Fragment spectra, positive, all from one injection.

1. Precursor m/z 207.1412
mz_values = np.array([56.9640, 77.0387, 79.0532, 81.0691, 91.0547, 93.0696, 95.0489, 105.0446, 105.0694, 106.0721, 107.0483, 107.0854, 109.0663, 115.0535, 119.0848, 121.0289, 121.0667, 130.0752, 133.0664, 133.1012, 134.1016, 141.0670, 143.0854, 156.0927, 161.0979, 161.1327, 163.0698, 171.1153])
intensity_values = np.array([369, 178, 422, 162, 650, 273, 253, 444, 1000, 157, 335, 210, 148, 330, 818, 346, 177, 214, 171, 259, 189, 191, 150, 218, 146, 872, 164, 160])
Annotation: Ion formula probably C13H19O2+. RT 256 s.
Peak formulas, by exact mass: 77.0387 C6H5+; 79.0532 C6H7+; 81.0691 C6H9+; 91.0547 C7H7+; 93.0696 C7H9+; 95.0489 C6H7O+; 105.0694 C8H9+; 107.0483 C7H7O+; 107.0854 C8H11+; 119.0848 C9H11+; 121.0289 C7H5O2+; 133.1012 C10H13+; 143.0854 C11H11+; 156.0927 C12H12+•; 161.1327 C12H17+; 171.1153 C13H15+

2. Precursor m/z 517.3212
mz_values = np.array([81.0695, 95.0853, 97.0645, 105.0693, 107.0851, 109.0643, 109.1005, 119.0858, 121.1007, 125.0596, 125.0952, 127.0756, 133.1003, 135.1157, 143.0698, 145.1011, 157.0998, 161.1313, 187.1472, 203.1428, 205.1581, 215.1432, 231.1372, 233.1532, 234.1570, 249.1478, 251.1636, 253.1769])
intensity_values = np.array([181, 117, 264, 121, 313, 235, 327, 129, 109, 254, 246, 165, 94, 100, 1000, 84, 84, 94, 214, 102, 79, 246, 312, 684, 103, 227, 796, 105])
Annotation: Ion formula probably C30H45O7+. RT 262 s.
Candidates for C30H44O7 [M+H]+, with the chance of each: Galphimine B, COC(=O)C12CCC3(C)C4C=CC(=O)OCC4(C(C)O)CC(O)C3C1(C)CCC1(C)CC=C(C)CC12O (0.14); other (0.86)
Peak formulas, by exact mass: 81.0695 C6H9+; 95.0853 C7H11+; 97.0645 C6H9O+; 105.0693 C8H9+; 107.0851 C8H11+; 109.0643 C7H9O+; 109.1005 C8H13+; 119.0858 C9H11+; 121.1007 C9H13+; 125.0596 C7H9O2+; 125.0952 C8H13O+; 127.0756 C7H11O2+; 133.1003 C10H13+; 135.1157 C10H15+; 143.0698 C7H11O3+; 145.1011 C11H13+; 157.0998 C12H13+; 161.1313 C12H17+; 187.1472 C14H19+; 203.1428 C14H19O+; 205.1581 C14H21O+; 215.1432 C15H19O+; 231.1372 C15H19O2+; 233.1532 C15H21O2+; 249.1478 C15H21O3+; 251.1636 C15H23O3+

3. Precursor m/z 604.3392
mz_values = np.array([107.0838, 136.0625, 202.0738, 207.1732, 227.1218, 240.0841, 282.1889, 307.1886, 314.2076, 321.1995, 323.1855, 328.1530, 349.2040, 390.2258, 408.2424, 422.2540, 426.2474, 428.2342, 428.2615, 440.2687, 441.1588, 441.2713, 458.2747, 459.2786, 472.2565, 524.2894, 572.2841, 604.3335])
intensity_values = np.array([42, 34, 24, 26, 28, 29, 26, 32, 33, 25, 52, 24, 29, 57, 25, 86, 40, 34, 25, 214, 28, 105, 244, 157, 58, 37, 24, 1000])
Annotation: Mass differences fit C6H10O4 to 458.2747. RT 301 s.

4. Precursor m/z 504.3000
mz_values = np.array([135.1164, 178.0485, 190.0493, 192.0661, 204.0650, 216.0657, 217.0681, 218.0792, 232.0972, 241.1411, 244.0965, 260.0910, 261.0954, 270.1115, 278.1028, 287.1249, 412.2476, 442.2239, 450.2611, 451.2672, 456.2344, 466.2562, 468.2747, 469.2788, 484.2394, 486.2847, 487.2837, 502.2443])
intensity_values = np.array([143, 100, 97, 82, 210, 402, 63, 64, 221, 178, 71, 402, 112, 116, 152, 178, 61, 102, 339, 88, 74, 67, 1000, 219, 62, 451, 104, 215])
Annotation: C28H42NO7+; most likely C28H41NO7 as [M+H]+. No structure assigned. RT 299 s.
Peak formulas, by exact mass: 135.1164 C10H15+; 178.0485 C9H8NO3+; 190.0493 C10H8NO3+; 192.0661 C10H10NO3+; 204.0650 C11H10NO3+; 216.0657 C12H10NO3+; 218.0792 C12H12NO3+; 232.0972 C13H14NO3+; 244.0965 C14H14NO3+; 260.0910 C14H14NO4+; 270.1115 C16H16NO3+; 278.1028 C14H16NO5+; 412.2476 C25H34NO4+; 442.2239 C25H32NO6+; 450.2611 C28H36NO4+; 456.2344 C26H34NO6+; 468.2747 C28H38NO5+; 486.2847 C28H40NO6+

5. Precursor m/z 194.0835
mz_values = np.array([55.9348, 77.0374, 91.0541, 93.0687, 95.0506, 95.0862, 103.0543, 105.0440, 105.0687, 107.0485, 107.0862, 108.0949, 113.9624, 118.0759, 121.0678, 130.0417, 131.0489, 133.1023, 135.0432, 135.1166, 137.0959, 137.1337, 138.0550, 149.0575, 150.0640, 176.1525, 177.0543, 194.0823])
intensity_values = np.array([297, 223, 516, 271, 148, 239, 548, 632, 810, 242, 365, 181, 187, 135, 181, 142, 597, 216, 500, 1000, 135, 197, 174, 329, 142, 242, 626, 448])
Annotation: Composition C10H12NO3+; not identified further. RT 299 s.
Peak formulas, by exact mass: 77.0374 C6H5+; 91.0541 C7H7+; 93.0687 C7H9+; 95.0862 C7H11+; 103.0543 C8H7+; 105.0687 C8H9+; 107.0485 C7H7O+; 107.0862 C8H11+; 130.0417 C9H6O+•; 131.0489 C9H7O+; 135.0432 C8H7O2+; 138.0550 C7H8NO2+; 177.0543 C10H9O3+; 194.0823 precursor

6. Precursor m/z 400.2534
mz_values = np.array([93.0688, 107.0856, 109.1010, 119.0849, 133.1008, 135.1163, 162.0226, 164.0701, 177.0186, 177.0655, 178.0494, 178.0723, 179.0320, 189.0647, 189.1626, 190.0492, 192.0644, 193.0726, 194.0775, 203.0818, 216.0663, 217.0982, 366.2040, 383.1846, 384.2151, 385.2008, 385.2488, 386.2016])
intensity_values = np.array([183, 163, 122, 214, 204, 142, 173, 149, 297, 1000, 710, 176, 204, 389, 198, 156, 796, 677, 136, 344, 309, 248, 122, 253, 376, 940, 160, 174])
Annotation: Ion formula probably C24H34NO4+. RT 292 s.
Peak formulas, by exact mass: 93.0688 C7H9+; 107.0856 C8H11+; 109.1010 C8H13+; 119.0849 C9H11+; 133.1008 C10H13+; 135.1163 C10H15+; 164.0701 C9H10NO2+; 177.0186 C9H5O4+; 178.0494 C9H8NO3+; 189.1626 C14H21+; 190.0492 C10H8NO3+; 192.0644 C10H10NO3+; 193.0726 C10H11NO3+•; 216.0663 C12H10NO3+; 366.2040 C23H28NO3+; 384.2151 C23H30NO4+

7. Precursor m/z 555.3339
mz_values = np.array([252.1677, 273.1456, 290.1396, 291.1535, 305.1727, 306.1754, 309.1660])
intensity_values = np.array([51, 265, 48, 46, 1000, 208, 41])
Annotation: Ion formula probably C31H48NaO7+. RT 241 s.
Peak formulas, by exact mass: 273.1456 C15H22NaO3+; 309.1660 C15H26NaO5+

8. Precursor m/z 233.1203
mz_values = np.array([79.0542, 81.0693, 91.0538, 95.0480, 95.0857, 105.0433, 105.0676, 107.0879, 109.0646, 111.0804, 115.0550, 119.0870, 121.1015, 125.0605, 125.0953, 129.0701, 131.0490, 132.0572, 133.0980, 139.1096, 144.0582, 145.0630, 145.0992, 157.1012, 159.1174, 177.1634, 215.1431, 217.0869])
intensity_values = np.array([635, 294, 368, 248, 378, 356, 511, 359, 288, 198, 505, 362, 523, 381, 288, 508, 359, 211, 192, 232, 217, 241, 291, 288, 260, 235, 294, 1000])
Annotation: Ion formula probably C14H17O3+. RT 228 s.
Peak formulas, by exact mass: 79.0542 C6H7+; 81.0693 C6H9+; 91.0538 C7H7+; 95.0480 C6H7O+; 95.0857 C7H11+; 109.0646 C7H9O+; 111.0804 C7H11O+; 115.0550 C9H7+; 121.1015 C9H13+; 125.0605 C7H9O2+; 125.0953 C8H13O+; 129.0701 C10H9+; 131.0490 C9H7O+; 132.0572 C9H8O+•; 157.1012 C12H13+; 159.1174 C12H15+; 217.0869 C13H13O3+

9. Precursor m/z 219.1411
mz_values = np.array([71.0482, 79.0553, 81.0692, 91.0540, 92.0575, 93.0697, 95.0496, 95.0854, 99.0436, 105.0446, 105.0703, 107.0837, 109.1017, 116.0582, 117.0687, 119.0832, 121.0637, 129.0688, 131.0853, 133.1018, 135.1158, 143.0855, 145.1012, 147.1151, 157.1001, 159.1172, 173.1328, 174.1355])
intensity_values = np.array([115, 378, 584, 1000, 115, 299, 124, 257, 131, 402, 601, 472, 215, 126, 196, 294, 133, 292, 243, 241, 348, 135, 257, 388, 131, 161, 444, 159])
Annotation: Ion formula probably C14H19O2+. This spectrum alone may not be enough to confirm it. RT 270 s.
Peak formulas, by exact mass: 71.0482 C4H7O+; 81.0692 C6H9+; 91.0540 C7H7+; 93.0697 C7H9+; 95.0496 C6H7O+; 95.0854 C7H11+; 99.0436 C5H7O2+; 105.0703 C8H9+; 109.1017 C8H13+; 117.0687 C9H9+; 121.0637 C8H9O+; 129.0688 C10H9+; 131.0853 C10H11+; 133.1018 C10H13+; 135.1158 C10H15+; 143.0855 C11H11+; 145.1012 C11H13+; 157.1001 C12H13+; 159.1172 C12H15+; 173.1328 C13H17+

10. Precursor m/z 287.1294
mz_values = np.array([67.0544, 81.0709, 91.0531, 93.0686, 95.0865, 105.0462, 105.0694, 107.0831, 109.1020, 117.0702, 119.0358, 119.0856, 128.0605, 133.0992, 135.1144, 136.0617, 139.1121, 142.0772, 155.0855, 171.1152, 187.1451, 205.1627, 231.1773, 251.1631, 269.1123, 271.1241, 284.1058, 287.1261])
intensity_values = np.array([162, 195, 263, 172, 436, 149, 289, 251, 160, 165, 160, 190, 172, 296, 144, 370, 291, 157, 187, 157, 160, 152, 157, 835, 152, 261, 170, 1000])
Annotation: Ion formula probably C15H20NaO4+. This ion alone may not settle the call. RT 274 s.
Peak formulas, by exact mass: 67.0544 C5H7+; 91.0531 C7H7+; 93.0686 C7H9+; 105.0694 C8H9+; 109.1020 C8H13+; 117.0702 C9H9+; 119.0856 C9H11+; 139.1121 C9H15O+; 142.0772 C11H10+•; 155.0855 C12H11+; 287.1261 precursor

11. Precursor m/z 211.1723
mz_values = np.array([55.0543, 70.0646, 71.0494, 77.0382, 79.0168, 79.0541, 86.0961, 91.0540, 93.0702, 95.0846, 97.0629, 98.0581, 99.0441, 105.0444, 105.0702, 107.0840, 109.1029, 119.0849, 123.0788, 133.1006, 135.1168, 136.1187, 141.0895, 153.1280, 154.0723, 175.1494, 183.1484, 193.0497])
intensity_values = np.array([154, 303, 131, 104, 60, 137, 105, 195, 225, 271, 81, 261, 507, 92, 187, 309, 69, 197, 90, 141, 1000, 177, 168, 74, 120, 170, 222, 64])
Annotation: Mass differences fit 2 H2O to 175.1494. RT 284 s.

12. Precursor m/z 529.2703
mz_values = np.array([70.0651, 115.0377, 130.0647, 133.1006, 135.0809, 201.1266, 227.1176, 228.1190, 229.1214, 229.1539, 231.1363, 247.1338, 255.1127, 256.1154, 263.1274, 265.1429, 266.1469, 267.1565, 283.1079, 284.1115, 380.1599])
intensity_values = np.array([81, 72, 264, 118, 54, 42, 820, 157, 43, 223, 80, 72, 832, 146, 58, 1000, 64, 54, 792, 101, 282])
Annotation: Ion formula probably C27H37N4O7+. This ion alone may not settle the call. RT 271 s.
Peak formulas, by exact mass: 70.0651 C4H8N+; 130.0647 C9H8N+; 133.1006 C10H13+; 135.0809 C9H11O+; 201.1266 C14H17O+; 227.1176 C14H15N2O+; 229.1539 C11H21N2O3+; 247.1338 C15H19O3+; 255.1127 C15H15N2O2+; 283.1079 C16H15N2O3+; 380.1599 C21H22N3O4+

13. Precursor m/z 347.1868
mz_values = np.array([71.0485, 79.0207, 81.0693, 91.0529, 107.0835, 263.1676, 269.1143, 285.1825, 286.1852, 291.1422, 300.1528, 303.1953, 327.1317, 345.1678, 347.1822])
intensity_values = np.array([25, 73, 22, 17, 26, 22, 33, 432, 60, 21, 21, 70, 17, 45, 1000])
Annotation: C18H28NaO5+; most likely C18H28O5 as [M+Na]+. No structure assigned. This ion alone may not settle the call. RT 267 s.
Peak formulas, by exact mass: 71.0485 C4H7O+; 81.0693 C6H9+; 285.1825 C17H26NaO2+; 347.1822 precursor

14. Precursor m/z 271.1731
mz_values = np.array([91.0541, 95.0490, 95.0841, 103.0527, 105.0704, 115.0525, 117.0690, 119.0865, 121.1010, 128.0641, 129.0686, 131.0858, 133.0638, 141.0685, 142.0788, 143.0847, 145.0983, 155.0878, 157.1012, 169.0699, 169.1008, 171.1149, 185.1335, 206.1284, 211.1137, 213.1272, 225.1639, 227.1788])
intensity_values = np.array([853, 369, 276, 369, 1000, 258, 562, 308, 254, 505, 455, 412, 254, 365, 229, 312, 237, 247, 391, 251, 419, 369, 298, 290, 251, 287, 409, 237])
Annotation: Ion formula probably C18H23O2+. RT 232 s.
Candidates for C18H22O2 [M+H]+, with the chance of each: Trenbolone, CC12C=CC3=C4CCC(=O)C=C4CCC3C1CCC2O (0.11); other (0.89)
Peak formulas, by exact mass: 91.0541 C7H7+; 95.0490 C6H7O+; 105.0704 C8H9+; 117.0690 C9H9+; 121.1010 C9H13+; 129.0686 C10H9+; 131.0858 C10H11+; 133.0638 C9H9O+; 141.0685 C11H9+; 143.0847 C11H11+; 157.1012 C12H13+; 169.1008 C13H13+; 206.1284 C13H18O2+•; 213.1272 C15H17O+; 225.1639 C17H21+; 227.1788 C17H23+

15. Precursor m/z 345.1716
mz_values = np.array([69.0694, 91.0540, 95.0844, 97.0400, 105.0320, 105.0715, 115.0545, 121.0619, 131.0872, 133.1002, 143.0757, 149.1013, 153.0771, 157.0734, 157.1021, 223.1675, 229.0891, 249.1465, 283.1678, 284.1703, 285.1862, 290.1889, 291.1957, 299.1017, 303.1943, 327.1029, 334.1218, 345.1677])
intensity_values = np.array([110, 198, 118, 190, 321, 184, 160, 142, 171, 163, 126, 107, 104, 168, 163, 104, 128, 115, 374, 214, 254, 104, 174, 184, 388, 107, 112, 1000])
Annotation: Ion formula probably C20H25O5+. RT 259 s.

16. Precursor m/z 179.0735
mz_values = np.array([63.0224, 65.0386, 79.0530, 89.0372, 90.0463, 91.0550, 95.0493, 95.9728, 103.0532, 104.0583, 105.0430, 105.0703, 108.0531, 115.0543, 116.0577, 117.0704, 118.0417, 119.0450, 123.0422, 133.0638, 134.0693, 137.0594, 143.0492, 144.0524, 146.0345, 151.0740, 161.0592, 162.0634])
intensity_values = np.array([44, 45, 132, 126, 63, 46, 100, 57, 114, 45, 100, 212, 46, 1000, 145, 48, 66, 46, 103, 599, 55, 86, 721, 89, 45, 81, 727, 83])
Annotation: C10H11O3+; most likely C10H10O3 as [M+H]+. No structure assigned. RT 287 s.
Candidates for C10H10O3 [M+H]+, with the chance of each: Osmundacetone, CC(=O)C=Cc1ccc(O)c(O)c1 (0.14); other (0.86)
Peak formulas, by exact mass: 63.0224 C5H3+; 65.0386 C5H5+; 79.0530 C6H7+; 91.0550 C7H7+; 95.0493 C6H7O+; 103.0532 C8H7+; 105.0703 C8H9+; 115.0543 C9H7+; 117.0704 C9H9+; 133.0638 C9H9O+; 137.0594 C8H9O2+; 143.0492 C10H7O+; 151.0740 C9H11O2+; 161.0592 C10H9O2+

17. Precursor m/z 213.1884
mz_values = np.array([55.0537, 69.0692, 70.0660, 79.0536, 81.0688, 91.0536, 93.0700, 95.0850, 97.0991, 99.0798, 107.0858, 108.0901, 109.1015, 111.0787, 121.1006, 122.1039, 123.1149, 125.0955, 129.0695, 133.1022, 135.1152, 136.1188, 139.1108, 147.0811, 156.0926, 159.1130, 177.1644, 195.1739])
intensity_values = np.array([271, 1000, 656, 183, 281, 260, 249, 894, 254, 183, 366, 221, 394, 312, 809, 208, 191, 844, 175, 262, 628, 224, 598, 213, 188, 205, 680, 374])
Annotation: Mass differences fit 2 H2O to 177.1644. RT 244 s.

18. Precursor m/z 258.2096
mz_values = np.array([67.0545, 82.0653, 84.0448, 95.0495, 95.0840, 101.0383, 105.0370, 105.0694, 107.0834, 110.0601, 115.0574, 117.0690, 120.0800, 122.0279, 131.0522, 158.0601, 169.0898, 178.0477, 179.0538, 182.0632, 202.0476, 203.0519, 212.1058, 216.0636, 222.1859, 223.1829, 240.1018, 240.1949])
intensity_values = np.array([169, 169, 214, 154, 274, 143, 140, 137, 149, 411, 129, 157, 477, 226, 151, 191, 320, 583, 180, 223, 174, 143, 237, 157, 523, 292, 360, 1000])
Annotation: Ion formula probably C14H28NO3+. Some main peaks are unassigned, so the spectrum may be mixed. RT 241 s.

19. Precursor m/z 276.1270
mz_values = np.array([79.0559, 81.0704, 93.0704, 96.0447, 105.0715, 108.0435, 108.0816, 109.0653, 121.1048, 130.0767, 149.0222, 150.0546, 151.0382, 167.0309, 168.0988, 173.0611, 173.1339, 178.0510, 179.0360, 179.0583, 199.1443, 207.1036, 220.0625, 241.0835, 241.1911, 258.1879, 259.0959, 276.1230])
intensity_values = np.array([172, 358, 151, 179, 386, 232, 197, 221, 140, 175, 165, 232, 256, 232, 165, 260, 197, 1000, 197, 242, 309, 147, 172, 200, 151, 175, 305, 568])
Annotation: Mass differences fit C4H8 to 220.0625. By mass alone: 109.0653 C7H9O+, 108.0816 C7H10N+, 96.0447 C5H6NO+, 93.0704 C7H9+, 81.0704 C6H9+. RT 292 s.

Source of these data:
Organism: Stachybotrys
Instrument: Xevo G2 Q-Tof
Dataset: Stachybotrys at
